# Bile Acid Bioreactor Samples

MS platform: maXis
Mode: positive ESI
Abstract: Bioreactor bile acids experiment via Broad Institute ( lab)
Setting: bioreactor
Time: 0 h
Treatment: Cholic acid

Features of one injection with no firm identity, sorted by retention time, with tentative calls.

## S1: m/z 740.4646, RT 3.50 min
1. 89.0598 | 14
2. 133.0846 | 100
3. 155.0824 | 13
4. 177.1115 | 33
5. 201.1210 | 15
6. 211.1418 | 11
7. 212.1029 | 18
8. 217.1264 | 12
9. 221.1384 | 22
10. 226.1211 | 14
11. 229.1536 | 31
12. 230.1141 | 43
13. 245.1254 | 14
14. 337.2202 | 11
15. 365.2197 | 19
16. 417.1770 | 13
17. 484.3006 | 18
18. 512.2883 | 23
[M+NH4]+ of C32H66O17; best candidate, uncertain: HO-PEG16-OH, OCCOCCOCCOCCOCCOCCOCCOCCOCCOCCOCCOCCOCCOCCOCCOCCO. Confidence 0.58.
Chance of each structure for C32H66O17 [M+NH4]+: HO-PEG16-OH, OCCOCCOCCOCCOCCOCCOCCOCCOCCOCCOCCOCCOCCOCCOCCOCCO 58%; something else 42%
Fragment ions: 89.0598: C4H9O2+; 133.0846: C6H13O3+; 177.1115: C8H17O4+; 221.1384: C10H21O5+; 226.1211: C15H16NO+; 337.2202: C16H33O7+

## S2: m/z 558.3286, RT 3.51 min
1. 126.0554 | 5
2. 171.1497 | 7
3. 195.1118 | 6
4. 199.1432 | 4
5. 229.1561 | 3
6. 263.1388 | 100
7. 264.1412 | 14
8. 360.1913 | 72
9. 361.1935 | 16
Likely CC(C)C(N)C(=O)NC(C(=O)N1CCCC1C(=O)N1CCCC1C(=O)NC(Cc1ccccc1)C(=O)O)C(C)C or a close isomer (C29H43N5O6, [M+H]+). Class: Polypeptides. Confidence 0.78.
Chance of each structure for C29H43N5O6 [M+H]+: CC(C)C(N)C(=O)NC(C(=O)N1CCCC1C(=O)N1CCCC1C(=O)NC(Cc1ccccc1)C(=O)O)C(C)C 78%; something else 22%
Fragment ions: 126.0554: C6H8NO2+; 171.1497: C9H19N2O+; 195.1118: C10H15N2O2+; 199.1432: C10H19N2O2+; 263.1388: C14H19N2O3+; 360.1913: C19H26N3O4+ (C10H18N2O2 lost)

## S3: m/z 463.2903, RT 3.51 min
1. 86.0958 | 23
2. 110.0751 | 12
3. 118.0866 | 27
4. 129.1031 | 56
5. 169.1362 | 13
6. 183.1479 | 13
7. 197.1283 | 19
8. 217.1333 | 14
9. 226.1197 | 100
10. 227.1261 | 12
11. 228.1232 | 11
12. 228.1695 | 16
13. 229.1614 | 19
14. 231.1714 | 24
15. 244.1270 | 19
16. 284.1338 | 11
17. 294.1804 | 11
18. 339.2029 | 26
Small ions: 118.0866 C5H12NO2+, 86.0958 C5H12N+. Possible markers: 86.0958 (leucine or isoleucine immonium). Formula: undetermined. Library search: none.

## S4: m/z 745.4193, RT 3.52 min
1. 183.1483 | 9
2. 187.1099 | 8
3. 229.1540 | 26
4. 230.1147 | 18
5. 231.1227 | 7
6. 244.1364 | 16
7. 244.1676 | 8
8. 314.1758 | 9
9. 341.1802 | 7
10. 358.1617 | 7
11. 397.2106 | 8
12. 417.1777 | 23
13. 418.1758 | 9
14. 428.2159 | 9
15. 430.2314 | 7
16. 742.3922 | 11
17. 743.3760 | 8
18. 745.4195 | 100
Ion formula probably C32H66NaO17+. Another ion of the same compound would help confirm this.

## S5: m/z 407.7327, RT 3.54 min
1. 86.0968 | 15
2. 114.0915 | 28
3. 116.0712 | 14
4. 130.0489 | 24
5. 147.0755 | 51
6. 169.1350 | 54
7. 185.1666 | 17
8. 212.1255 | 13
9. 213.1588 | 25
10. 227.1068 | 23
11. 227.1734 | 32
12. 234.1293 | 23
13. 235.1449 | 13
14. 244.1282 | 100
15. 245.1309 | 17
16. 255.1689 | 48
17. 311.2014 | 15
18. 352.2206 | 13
Small ions: 169.1350 C9H17N2O+, 116.0712 C5H10NO2+, 86.0968 C5H12N+. Possible markers: 86.0968 (leucine or isoleucine immonium). Formula: undetermined. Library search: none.

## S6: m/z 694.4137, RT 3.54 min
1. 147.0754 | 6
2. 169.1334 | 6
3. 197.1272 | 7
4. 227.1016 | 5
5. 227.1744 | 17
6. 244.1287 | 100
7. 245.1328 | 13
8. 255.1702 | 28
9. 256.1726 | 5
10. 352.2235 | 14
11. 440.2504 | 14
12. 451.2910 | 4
C33H56N7O9+; most likely C33H55N7O9 as [M+H]+. No structure assigned. Confidence 0.76.
Fragment ions: 147.0754: C5H11N2O3+; 169.1334: C9H17N2O+; 197.1272: C10H17N2O2+; 227.1744: C12H23N2O2+; 255.1702: C13H23N2O3+

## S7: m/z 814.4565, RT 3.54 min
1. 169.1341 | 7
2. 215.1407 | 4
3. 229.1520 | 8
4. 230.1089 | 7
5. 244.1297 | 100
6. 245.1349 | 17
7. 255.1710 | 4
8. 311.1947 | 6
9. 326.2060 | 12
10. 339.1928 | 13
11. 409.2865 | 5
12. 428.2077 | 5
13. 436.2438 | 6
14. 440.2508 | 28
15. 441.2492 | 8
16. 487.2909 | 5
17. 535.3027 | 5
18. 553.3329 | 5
C37H64N7O13+; most likely C37H63N7O13 as [M+H]+. No structure assigned. Confidence 0.74.
Fragment ions: 169.1341: C9H17N2O+; 229.1520: C11H21N2O3+

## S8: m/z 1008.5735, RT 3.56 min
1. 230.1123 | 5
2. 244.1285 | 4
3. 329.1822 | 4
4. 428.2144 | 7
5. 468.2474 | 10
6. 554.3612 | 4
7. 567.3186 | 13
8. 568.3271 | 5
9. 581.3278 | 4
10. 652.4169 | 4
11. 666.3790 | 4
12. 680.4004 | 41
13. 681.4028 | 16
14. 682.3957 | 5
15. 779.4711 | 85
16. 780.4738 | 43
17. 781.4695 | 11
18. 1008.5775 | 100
Tentatively CCC(C)C(NC(=O)C(CCC(=O)O)NC(=O)C(CC(C)C)NC(=O)C(CCC(N)=O)NC(=O)C1CCCN1C(=O)C(N)C(C)C)C(=O)NC(C(=O)N1CCCC1C(=O)NC(CC(N)=O)C(=O)O)C(C)C or a related isomer (C46H77N11O14, [M+H]+). Confidence 0.61.
Chance of each structure for C46H77N11O14 [M+H]+: CCC(C)C(NC(=O)C(CCC(=O)O)NC(=O)C(CC(C)C)NC(=O)C(CCC(N)=O)NC(=O)C1CCCN1C(=O)C(N)C(C)C)C(=O)NC(C(=O)N1CCCC1C(=O)NC(CC(N)=O)C(=O)O)C(C)C 61%; something else 39%

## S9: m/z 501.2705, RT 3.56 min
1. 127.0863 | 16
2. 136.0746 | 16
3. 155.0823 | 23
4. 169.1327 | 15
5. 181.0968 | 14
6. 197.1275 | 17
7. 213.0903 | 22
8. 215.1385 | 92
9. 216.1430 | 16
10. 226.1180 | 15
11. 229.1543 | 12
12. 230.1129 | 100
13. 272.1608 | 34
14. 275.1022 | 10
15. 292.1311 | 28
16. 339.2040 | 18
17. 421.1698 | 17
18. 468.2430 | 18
Formula: undetermined. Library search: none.

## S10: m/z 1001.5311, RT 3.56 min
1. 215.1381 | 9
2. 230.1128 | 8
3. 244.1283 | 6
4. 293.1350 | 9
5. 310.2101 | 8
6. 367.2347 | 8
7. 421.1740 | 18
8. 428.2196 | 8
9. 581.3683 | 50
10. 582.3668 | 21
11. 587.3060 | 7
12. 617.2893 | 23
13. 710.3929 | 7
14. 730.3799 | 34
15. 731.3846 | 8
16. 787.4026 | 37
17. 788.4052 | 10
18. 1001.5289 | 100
Tentatively CC(C)CC(NC(=O)C(NC(=O)C1CCCN1C(=O)C(CCC(=O)O)NC(=O)C(CCC(N)=O)NC(=O)C(N)Cc1ccc(O)cc1)C(C)C)C(=O)NCC(=O)N1CCCC1C(=O)NC(C(=O)O)C(C)C or a related isomer (C47H72N10O14, [M+H]+). A better scan would help confirm this. Confidence 0.51.
Chance of each structure for C47H72N10O14 [M+H]+: CC(C)CC(NC(=O)C(NC(=O)C1CCCN1C(=O)C(CCC(=O)O)NC(=O)C(CCC(N)=O)NC(=O)C(N)Cc1ccc(O)cc1)C(C)C)C(=O)NCC(=O)N1CCCC1C(=O)NC(C(=O)O)C(C)C 31%; something else 69%

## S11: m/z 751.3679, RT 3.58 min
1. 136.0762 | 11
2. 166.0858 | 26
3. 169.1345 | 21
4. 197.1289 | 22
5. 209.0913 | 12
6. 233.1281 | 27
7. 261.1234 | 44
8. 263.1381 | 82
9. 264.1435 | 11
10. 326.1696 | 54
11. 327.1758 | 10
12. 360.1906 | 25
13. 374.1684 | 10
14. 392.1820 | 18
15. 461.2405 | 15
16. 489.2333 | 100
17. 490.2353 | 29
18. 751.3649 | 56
Likely CC(C)C(NC(=O)C1CCCN1C(=O)C(N)Cc1ccc(O)cc1)C(=O)NC(CCC(=O)O)C(=O)N1CCCC1C(=O)NC(Cc1ccccc1)C(=O)O or a close isomer (C38H50N6O10, [M+H]+). Class: Carboxylic acids and derivatives. Confidence 0.77.
Chance of each structure for C38H50N6O10 [M+H]+: CC(C)C(NC(=O)C1CCCN1C(=O)C(N)Cc1ccc(O)cc1)C(=O)NC(CCC(=O)O)C(=O)N1CCCC1C(=O)NC(Cc1ccccc1)C(=O)O 77%; something else 23%
Fragment ions: 136.0762: C8H10NO+; 166.0858: C9H12NO2+; 169.1345: C9H17N2O+; 197.1289: C10H17N2O2+; 209.0913: C10H13N2O3+; 233.1281: C13H17N2O2+; 261.1234: C14H17N2O3+; 263.1381: C14H19N2O3+; 751.3649: precursor

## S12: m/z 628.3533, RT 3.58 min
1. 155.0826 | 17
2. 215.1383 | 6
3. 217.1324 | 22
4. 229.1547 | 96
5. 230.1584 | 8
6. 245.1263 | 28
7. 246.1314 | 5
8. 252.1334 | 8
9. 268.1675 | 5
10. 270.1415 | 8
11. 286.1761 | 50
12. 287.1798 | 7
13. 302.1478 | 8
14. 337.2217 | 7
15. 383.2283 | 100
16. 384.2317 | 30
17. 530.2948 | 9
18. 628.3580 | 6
Tentatively Isoleucine, L-prolyl-phenylalanyl-prolylglycyl-prolyl-, CCC(C)C(NC(=O)C1CCCN1C(=O)CNC(=O)C1CCCN1C(=O)C(Cc1ccccc1)NC(=O)C1CCCN1)C(=O)O or a related isomer (C32H46N6O7, [M+H]+). Class: Polypeptides. The selected precursor is its M+1 isotope peak. Confidence 0.65.

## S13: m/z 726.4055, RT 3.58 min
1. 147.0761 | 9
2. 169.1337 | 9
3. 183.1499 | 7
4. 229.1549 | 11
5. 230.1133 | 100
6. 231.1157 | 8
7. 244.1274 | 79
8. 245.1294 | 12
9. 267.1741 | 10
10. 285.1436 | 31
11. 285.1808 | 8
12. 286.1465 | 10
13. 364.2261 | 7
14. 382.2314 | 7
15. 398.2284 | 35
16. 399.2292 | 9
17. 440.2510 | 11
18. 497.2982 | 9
Ion formula probably C33H56N7O11+. Confidence 0.59.
Fragment ions: 147.0761: C5H11N2O3+; 169.1337: C9H17N2O+; 183.1499: C10H19N2O+; 229.1549: C11H21N2O3+

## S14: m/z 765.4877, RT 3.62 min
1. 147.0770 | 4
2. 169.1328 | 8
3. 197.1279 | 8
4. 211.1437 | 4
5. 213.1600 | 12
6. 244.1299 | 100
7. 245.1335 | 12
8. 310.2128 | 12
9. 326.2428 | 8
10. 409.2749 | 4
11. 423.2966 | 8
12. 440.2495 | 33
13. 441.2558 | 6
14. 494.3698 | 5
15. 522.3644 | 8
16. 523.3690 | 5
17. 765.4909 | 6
C37H65N8O9+; most likely C37H64N8O9 as [M+H]+. No structure assigned. Confidence 0.74.
Fragment ions: 169.1328: C9H17N2O+; 197.1279: C10H17N2O2+; 211.1437: C11H19N2O2+; 213.1600: C11H21N2O2+; 765.4909: precursor

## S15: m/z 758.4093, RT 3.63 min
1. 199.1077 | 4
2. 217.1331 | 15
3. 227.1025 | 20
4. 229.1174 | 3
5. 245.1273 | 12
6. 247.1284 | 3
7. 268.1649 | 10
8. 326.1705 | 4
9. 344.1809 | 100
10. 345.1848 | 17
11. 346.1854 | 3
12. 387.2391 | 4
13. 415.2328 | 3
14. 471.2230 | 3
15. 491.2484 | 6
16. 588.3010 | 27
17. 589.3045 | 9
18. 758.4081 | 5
C37H56N7O10+; most likely C37H55N7O10 as [M+H]+. No structure assigned. Class: Carboxylic acids and derivatives. Confidence 0.88.
Chance of each structure for C37H55N7O10 [M+H]+: CC(NC(=O)C(N)C(C)C)C(=O)N1CCCC1C(=O)NC(Cc1ccccc1)C(=O)N1CCCC1C(=O)NC(CCC(=O)O)C(=O)NC(C(=O)O)C(C)C (in silico) 22%; something else 78%
Fragment ions: 199.1077: C9H15N2O3+; 217.1331: C13H17N2O+; 245.1273: C14H17N2O2+; 268.1649: C13H22N3O3+; 758.4081: precursor

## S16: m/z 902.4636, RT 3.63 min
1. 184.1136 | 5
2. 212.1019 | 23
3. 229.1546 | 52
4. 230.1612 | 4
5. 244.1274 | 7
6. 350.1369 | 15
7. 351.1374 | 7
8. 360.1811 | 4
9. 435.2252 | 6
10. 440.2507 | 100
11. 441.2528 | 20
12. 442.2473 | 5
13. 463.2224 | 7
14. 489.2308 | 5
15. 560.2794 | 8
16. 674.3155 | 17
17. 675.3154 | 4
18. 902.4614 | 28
C42H64N9O13+; most likely C42H63N9O13 as [M+H]+. No structure assigned. Confidence 0.70.
Fragment ions: 229.1546: C11H21N2O3+; 230.1612: C9H20N5O2+; 902.4614: precursor

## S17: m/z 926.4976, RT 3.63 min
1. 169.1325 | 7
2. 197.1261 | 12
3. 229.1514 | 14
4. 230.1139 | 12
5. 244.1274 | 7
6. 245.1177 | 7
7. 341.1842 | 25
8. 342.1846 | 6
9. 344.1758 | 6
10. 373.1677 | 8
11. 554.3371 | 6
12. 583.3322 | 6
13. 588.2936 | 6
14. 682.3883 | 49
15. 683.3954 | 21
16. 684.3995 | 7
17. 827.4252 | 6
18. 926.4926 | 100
C45H68N9O12+; most likely C45H67N9O12 as [M+H]+. No structure assigned. A better scan would help confirm this. Confidence 0.73.
Fragment ions: 169.1325: C9H17N2O+; 926.4926: precursor

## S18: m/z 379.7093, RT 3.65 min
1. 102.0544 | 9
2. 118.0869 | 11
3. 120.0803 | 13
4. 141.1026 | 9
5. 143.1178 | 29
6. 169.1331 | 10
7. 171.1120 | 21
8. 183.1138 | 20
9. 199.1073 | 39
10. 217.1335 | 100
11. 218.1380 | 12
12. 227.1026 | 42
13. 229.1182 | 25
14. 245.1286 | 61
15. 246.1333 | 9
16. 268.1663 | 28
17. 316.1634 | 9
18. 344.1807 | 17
Small ions: 118.0869 C5H12NO2+, 102.0544 C4H8NO2+. Formula: undetermined. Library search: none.

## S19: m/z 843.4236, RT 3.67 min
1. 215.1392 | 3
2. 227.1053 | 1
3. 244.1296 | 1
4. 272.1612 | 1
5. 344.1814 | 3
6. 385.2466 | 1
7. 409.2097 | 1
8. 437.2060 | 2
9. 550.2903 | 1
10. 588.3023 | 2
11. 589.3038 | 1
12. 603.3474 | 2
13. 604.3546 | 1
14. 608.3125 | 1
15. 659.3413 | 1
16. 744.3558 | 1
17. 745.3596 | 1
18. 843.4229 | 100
C38H60N8NaO12+; most likely C38H60N8O12 as [M+Na]+. No structure assigned. Another ion of the same compound would help confirm this. Confidence 0.87.

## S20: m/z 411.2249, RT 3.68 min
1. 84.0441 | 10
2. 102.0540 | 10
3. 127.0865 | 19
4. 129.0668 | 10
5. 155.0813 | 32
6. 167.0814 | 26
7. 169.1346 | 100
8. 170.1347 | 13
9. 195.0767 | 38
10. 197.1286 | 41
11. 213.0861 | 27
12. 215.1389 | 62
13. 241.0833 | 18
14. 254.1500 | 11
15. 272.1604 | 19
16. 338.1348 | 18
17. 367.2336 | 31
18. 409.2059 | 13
Mass differences fit CO2 to 367.2336. Small ions: 102.0540 C4H8NO2+. Formula: undetermined. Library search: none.

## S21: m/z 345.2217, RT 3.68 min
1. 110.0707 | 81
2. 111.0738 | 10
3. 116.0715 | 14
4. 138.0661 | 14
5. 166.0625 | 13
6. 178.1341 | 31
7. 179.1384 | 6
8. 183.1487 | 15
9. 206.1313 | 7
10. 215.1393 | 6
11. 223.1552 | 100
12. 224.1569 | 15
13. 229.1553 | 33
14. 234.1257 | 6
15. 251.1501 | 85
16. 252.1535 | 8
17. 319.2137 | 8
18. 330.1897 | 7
Reads as magnesium adduct ion (MgC13H34N2O5Na+). Confidence 0.51.

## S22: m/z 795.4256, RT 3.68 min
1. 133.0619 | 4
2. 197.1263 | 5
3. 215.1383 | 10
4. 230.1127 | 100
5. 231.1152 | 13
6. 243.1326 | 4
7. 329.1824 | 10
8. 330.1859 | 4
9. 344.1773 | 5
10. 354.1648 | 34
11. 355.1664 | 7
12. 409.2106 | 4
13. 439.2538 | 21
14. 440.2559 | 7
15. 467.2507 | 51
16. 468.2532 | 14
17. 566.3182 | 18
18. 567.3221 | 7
C36H59N8O12+; most likely C36H58N8O12 as [M+H]+. No structure assigned. Confidence 0.77.
Chance of each structure for C36H58N8O12 [M+H]+: CCC(C)C(NC(=O)C(CCC(=O)O)NC(=O)C(CC(C)C)NC(=O)C1CCC(=O)N1)C(=O)NC(C(=O)N1CCCC1C(=O)NC(CC(N)=O)C(=O)O)C(C)C (in silico) 8%; CCC(C)C(NC(=O)C1CCC(=O)N1)C(=O)NC(CCC(=O)O)C(=O)NC(C(=O)NC(C(=O)N1CCCC1C(=O)NC(CC(N)=O)C(=O)O)C(C)C)C(C)CC (in silico) 3%; something else 89%

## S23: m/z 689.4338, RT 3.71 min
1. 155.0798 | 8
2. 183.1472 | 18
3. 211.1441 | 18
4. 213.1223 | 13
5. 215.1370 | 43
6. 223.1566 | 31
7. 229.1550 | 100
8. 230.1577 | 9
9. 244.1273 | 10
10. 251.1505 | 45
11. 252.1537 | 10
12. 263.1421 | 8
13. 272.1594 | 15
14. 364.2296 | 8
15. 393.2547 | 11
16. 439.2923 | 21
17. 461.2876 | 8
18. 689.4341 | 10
Tentatively CC(C)CC(N)C(=O)NC(Cc1cnc[nH]1)C(=O)NC(CC(C)C)C(=O)N1CCCC1C(=O)NC(CC(C)C)C(=O)N1CCCC1C(=O)O or a related isomer (C34H56N8O7, [M+H]+). Confidence 0.51.
Fragment ions: 211.1441: C11H19N2O2+; 229.1550: C11H21N2O3+; 263.1421: C19H19O+; 689.4341: precursor

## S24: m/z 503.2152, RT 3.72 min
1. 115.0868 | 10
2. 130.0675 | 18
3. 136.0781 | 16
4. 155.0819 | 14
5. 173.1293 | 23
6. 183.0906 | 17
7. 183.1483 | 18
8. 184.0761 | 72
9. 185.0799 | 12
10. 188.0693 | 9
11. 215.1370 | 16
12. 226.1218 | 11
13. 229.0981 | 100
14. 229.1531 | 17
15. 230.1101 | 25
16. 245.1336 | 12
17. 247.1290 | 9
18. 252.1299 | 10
Small ions: 115.0868 C5H11N2O+. Formula: undetermined. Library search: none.

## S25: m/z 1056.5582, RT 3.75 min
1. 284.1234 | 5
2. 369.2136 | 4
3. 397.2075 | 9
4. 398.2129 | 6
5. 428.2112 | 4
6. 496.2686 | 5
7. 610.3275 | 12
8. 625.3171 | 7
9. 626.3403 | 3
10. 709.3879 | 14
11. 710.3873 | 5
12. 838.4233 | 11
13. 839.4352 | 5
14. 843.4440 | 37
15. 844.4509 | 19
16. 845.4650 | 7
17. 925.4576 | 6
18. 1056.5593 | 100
Ion formula probably C46H78N11O17+. Confidence 0.69.
